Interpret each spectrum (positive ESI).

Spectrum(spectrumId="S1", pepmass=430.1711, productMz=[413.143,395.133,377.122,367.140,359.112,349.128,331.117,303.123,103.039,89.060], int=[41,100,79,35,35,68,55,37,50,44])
Ion C19H28NO10+, likely [M+NH4]+ of C19H24O10; structure open. It comes off at 235 s.

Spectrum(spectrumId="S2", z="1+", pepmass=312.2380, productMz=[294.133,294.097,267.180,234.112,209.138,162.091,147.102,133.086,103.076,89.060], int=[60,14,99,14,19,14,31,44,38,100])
Ion C14H34NO6+, likely [M+NH4]+ of C14H30O6; structure open. Estimated probability 0.82. It comes off at 217 s.
Assigned peaks: 89.060 C4H9O2+; 103.076 C5H11O2+; 133.086 C6H13O3+; 147.102 C7H15O3+; 209.138 C9H21O5+; 267.180 C12H27O6+

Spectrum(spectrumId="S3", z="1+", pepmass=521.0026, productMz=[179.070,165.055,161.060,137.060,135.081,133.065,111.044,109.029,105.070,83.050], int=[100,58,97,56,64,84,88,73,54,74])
Low-mass fragments fit 135.081 C9H11O+, 111.044 C6H7O2+, 109.029 C6H5O2+, 105.070 C8H9+, 83.050 C5H7O+. Formula: undetermined. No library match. It comes off at 226 s.

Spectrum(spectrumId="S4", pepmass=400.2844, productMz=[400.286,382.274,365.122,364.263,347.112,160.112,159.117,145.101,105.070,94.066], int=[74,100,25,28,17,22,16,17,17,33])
Ion C25H38NO3+, likely [M+H]+ of C25H37NO3; structure open. Estimated probability 0.87. It comes off at 256 s.
Assigned peaks: 94.066 C6H8N+; 105.070 C8H9+; 145.101 C11H13+; 159.117 C12H15+; 160.112 C11H14N+; 382.274 C25H36NO2+; 400.286 precursor

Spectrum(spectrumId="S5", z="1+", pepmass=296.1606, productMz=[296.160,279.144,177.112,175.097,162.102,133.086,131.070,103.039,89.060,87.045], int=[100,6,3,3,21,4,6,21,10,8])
Tentative composition C14H22N3O4+. Another ion of the same compound would help confirm this. Estimated probability 0.68. It comes off at 216 s.
Assigned peaks: 87.045 C4H7O2+; 103.039 C4H7O3+; 131.070 C6H11O3+; 162.102 C9H12N3+; 175.097 C8H15O4+; 296.160 precursor

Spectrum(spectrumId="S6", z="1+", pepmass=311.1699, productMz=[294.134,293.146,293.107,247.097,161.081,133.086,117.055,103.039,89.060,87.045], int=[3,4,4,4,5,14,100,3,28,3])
Tentatively COC(=O)COCCOCCOCCOCCOCCO or a related isomer (C13H26O8, [M+H]+). Estimated probability 0.51. It comes off at 225 s.
Assigned peaks: 89.060 C4H9O2+; 117.055 C5H9O3+; 133.086 C6H13O3+; 161.081 C7H13O4+
Chance of each structure for C13H26O8 [M+H]+: COC(=O)COCCOCCOCCOCCOCCO (21%); other (79%)

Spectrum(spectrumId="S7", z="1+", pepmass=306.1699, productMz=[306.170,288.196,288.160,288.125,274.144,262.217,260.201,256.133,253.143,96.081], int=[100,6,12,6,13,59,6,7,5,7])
Ion C17H24NO4+, likely [M+H]+ of C17H23NO4; structure open. It comes off at 229 s.

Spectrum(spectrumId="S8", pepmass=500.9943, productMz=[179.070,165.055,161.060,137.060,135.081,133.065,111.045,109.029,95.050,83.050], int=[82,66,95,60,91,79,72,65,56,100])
Low-mass fragments fit 135.081 C9H11O+, 111.045 C6H7O2+, 109.029 C6H5O2+, 95.050 C6H7O+, 83.050 C5H7O+. Formula candidates: C24H15BrNaO6+, score 0.13. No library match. It comes off at 249 s.

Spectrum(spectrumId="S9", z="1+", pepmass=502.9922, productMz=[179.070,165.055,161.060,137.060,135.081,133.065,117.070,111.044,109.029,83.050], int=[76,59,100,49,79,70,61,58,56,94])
Low-mass fragments fit 135.081 C9H11O+, 117.070 C9H9+, 111.044 C6H7O2+, 109.029 C6H5O2+, 83.050 C5H7O+. Formula: undetermined. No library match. It comes off at 250 s.

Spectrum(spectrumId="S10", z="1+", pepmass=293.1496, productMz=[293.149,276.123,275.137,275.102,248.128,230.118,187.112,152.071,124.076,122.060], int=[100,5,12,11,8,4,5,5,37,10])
Ion C15H21N2O4+, likely [M+H]+ of C15H20N2O4; structure open. Estimated probability 0.86. It comes off at 242 s.
Assigned peaks: 122.060 C7H8NO+; 124.076 C7H10NO+; 152.071 C8H10NO2+; 187.112 C13H15O+; 230.118 C14H16NO2+; 248.128 C14H18NO3+; 276.123 C15H18NO4+; 293.149 precursor

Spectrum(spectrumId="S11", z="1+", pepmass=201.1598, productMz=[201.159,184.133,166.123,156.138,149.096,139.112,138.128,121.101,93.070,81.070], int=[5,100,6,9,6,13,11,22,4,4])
[M+H]+ of C10H20N2O2; best candidate, uncertain: decanediamide, NC(=O)CCCCCCCCC(N)=O. Estimated probability 0.63. It comes off at 230 s.
Assigned peaks: 93.070 C7H9+; 138.128 C9H16N+; 139.112 C9H15O+; 156.138 C9H18NO+; 166.123 C10H16NO+; 184.133 C10H18NO2+; 201.159 precursor
Chance of each structure for C10H20N2O2 [M+H]+: decanediamide, NC(=O)CCCCCCCCC(N)=O (63%); 2-methylnonanediamide, CC(CCCCCCC(N)=O)C(N)=O (3%); other (34%)

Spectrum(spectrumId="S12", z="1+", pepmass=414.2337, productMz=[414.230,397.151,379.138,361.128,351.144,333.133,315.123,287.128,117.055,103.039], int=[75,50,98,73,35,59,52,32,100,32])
Low-mass fragments fit 117.055 C5H9O3+, 103.039 C4H7O3+. Formula: undetermined. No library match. It comes off at 255 s.

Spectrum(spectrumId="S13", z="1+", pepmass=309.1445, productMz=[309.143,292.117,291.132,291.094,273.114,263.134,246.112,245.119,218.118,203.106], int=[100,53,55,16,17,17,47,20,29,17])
Formula: undetermined. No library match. It comes off at 234 s.

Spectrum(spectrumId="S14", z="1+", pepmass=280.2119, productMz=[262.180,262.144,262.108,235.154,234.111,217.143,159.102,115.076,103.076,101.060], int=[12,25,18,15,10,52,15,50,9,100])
Tentative composition C13H30NO5+. The call may need more than this one scan. Estimated probability 0.56. It comes off at 221 s.
Assigned peaks: 101.060 C5H9O2+; 103.076 C5H11O2+; 115.076 C6H11O2+; 217.143 C11H21O4+; 235.154 C11H23O5+

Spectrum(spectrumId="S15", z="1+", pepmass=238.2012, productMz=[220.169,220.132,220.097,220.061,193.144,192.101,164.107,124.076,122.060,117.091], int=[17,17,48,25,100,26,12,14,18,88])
Ion C11H28NO4+, likely [M+NH4]+ of C11H24O4; structure open. Estimated probability 0.84. It comes off at 209 s.
Assigned peaks: 117.091 C6H13O2+; 193.144 C9H21O4+

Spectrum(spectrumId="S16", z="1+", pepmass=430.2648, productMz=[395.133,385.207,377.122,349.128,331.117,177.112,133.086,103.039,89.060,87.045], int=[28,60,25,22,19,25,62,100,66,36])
Ion C18H40NO10+, likely [M+NH4]+ of C18H36O10; structure open. Estimated probability 0.89. It comes off at 223 s.
Assigned peaks: 87.045 C4H7O2+; 89.060 C4H9O2+; 103.039 C4H7O3+; 133.086 C6H13O3+; 177.112 C8H17O4+; 385.207 C16H33O10+
Chance of each structure for C18H36O10 [M+NH4]+: CCOC(=O)COCCOCCOCCOCCOCCOCCOCCO (35%); COC(=O)CCOCCOCCOCCOCCOCCOCCOCCO (13%); other (52%)

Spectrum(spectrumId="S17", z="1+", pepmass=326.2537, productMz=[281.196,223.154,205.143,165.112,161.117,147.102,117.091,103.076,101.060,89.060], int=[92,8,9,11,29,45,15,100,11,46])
Tentative composition C15H36NO6+. Estimated probability 0.59. It comes off at 257 s.
Assigned peaks: 89.060 C4H9O2+; 101.060 C5H9O2+; 103.076 C5H11O2+; 117.091 C6H13O2+; 147.102 C7H15O3+; 161.117 C8H17O3+; 165.112 C7H17O4+; 223.154 C10H23O5+; 281.196 C13H29O6+

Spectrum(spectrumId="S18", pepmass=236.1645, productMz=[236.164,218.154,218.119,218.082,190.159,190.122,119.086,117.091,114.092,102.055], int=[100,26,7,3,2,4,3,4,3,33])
Ion C14H22NO2+, likely [M+H]+ of C14H21NO2; structure open. Estimated probability 0.85. It comes off at 236 s.
Assigned peaks: 102.055 C4H8NO2+; 114.092 C6H12NO+; 117.091 C6H13O2+; 119.086 C9H11+; 190.159 C13H20N+; 218.154 C14H20NO+; 236.164 precursor

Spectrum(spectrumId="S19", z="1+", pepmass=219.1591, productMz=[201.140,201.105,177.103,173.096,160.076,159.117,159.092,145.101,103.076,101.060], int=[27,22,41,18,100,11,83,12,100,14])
Low-mass fragments fit 159.092 C10H11N2+, 103.076 C5H11O2+, 101.060 C5H9O2+. Possible markers: 159.092 (tryptophan immonium). Formula: undetermined. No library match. It comes off at 236 s.

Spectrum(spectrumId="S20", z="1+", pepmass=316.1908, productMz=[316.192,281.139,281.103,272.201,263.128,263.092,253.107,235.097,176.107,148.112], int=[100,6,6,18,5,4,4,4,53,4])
Tentative composition C19H26NO3+. Estimated probability 0.81. It comes off at 254 s.
Assigned peaks: 148.112 C10H14N+; 176.107 C11H14NO+; 316.192 precursor

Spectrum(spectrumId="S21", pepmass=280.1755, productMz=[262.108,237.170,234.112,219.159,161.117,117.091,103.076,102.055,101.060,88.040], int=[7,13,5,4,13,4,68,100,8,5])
Ion C12H26NO6+, likely [M+H]+ of C12H25NO6; structure open. Class: Carboxylic acids and derivatives. Estimated probability 0.84. It comes off at 252 s.
Assigned peaks: 88.040 C3H6NO2+; 101.060 C5H9O2+; 102.055 C4H8NO2+; 103.076 C5H11O2+; 117.091 C6H13O2+; 161.117 C8H17O3+; 237.170 C11H25O5+

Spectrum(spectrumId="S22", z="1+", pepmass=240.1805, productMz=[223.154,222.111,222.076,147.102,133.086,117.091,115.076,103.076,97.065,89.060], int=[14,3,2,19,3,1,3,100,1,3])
[M+NH4]+ of C10H22O5, probably Tetraglyme, COCCOCCOCCOCCOC. Class: Organooxygen compounds. Estimated probability 0.73. It comes off at 224 s.
Assigned peaks: 103.076 C5H11O2+; 147.102 C7H15O3+; 223.154 C10H23O5+
Chance of each structure for C10H22O5 [M+NH4]+: Tetraglyme, COCCOCCOCCOCCOC (73%); other (27%)

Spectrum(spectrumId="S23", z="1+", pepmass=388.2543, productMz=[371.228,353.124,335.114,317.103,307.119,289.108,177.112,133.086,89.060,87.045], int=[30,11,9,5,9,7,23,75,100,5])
[M+NH4]+ of C16H34O9, probably Octaethylene glycol, OCCOCCOCCOCCOCCOCCOCCOCCO. Estimated probability 0.87. It comes off at 221 s.
Assigned peaks: 87.045 C4H7O2+; 89.060 C4H9O2+; 133.086 C6H13O3+; 177.112 C8H17O4+; 371.228 C16H35O9+
Chance of each structure for C16H34O9 [M+NH4]+: Octaethylene glycol, OCCOCCOCCOCCOCCOCCOCCOCCO (87%); other (13%)

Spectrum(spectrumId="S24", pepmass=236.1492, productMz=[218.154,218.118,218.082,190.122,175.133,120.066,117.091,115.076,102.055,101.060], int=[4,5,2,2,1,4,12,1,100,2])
Tentative composition C10H22NO5+. Class: Carboxylic acids and derivatives. Estimated probability 0.67. It comes off at 232 s.
Assigned peaks: 102.055 C4H8NO2+; 117.091 C6H13O2+

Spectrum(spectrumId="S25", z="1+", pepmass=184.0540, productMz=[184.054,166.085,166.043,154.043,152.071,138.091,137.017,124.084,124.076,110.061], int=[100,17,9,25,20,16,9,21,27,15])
Losses from the precursor: H2O to 166.043, CH2O to 154.043. Low-mass fragments fit 124.076 C7H10NO+, 110.061 C6H8NO+. Formula: undetermined. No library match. It comes off at 218 s.

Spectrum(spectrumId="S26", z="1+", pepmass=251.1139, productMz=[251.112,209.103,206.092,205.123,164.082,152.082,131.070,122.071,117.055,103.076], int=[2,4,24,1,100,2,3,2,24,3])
Ion C11H15N4O3+, likely [M+H]+ of C11H14N4O3; structure open. Estimated probability 0.81. It comes off at 235 s.
Assigned peaks: 117.055 C5H9O3+; 164.082 C8H10N3O+; 206.092 C10H12N3O2+; 209.103 C9H13N4O2+; 251.112 precursor

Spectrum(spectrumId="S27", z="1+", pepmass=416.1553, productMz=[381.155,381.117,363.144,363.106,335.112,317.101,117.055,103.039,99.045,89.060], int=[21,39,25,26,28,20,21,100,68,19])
Ion C18H26NO10+, likely [M+NH4]+ of C18H22O10; structure open. It comes off at 236 s.

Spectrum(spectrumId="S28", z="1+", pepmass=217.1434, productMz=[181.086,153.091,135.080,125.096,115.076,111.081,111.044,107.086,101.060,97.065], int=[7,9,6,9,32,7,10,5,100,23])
Ion C11H21O4+, likely [M+H]+ of C11H20O4; structure open. Estimated probability 0.78. It comes off at 228 s.
Assigned peaks: 97.065 C6H9O+; 101.060 C5H9O2+; 107.086 C8H11+; 111.044 C6H7O2+; 111.081 C7H11O+; 115.076 C6H11O2+; 125.096 C8H13O+; 135.080 C9H11O+; 153.091 C9H13O2+

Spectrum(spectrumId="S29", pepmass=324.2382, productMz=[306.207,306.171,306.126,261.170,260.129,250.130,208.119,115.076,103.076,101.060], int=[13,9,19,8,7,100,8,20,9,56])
Tentative composition C15H34NO6+. The call may need more than this one scan. It comes off at 249 s.

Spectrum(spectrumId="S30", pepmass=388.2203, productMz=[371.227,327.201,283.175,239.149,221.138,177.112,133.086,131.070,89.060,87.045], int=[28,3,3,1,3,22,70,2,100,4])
Low-mass fragments fit 133.086 C6H13O3+, 89.060 C4H9O2+. Possible markers: 133.086 (polyethylene glycol unit), 89.060 (polyethylene glycol unit). Formula: undetermined. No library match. It comes off at 215 s.

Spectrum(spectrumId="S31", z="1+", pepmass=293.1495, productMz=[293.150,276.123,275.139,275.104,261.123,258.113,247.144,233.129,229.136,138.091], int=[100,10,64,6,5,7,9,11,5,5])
Composition C15H21N2O4+; not identified further. It comes off at 209 s.

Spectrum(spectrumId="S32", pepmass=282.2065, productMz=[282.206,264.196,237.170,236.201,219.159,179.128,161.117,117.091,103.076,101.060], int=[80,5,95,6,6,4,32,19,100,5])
Tentative composition C16H28NO3+. The call may need more than this one scan. Estimated probability 0.60. It comes off at 237 s.
Assigned peaks: 101.060 C5H9O2+; 103.076 C5H11O2+; 117.091 C6H13O2+; 161.117 C8H17O3+; 236.201 C15H26NO+; 282.206 precursor

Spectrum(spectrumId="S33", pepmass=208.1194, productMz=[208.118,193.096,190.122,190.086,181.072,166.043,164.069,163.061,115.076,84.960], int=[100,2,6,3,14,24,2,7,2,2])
Losses from the precursor: C2H7N to 163.061. Low-mass fragments fit 163.061 C7H7N4O+, 115.076 C6H11O2+. Formula: undetermined. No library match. It comes off at 214 s.

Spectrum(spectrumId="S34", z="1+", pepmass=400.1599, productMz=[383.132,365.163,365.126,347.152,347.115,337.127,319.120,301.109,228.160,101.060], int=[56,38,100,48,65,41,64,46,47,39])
Composition C18H26NO9+; not identified further. It comes off at 236 s.

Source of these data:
Source given for the study: Bacillariophyta
MS platform: Q Exactive
Preparation in this study: Culture extracts concentrated by PPL solid-phase extraction; analysed on a Q Exactive LC-MS.
Sample metadata: extract: PPL solid-phase extraction
Dataset: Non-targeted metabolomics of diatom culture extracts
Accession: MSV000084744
